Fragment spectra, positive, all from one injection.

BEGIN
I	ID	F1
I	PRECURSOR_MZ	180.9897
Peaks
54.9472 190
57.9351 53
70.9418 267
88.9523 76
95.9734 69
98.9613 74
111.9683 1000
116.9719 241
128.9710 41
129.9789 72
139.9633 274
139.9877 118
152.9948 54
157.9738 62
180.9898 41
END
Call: Likely inorganic or metal-containing ion. Elutes at 6.0 min.

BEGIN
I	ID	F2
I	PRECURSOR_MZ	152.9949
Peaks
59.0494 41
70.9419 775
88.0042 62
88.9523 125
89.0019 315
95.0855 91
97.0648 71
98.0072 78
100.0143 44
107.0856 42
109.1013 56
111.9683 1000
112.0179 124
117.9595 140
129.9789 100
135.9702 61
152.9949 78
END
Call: Likely inorganic or metal-containing ion. This scan alone may not settle the call. Elutes at 6.0 min.

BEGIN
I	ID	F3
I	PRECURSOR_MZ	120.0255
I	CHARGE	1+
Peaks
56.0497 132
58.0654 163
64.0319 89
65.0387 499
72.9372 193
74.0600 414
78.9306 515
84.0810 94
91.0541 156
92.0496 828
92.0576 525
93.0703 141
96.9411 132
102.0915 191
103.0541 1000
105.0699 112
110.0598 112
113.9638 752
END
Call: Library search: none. No confident formula. Elutes at 6.0 min.

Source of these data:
Instrument: Q Exactive
Method: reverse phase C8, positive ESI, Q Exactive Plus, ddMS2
Run type: blank
Study: Mice GIMap Large-Intestine Positive
Accession: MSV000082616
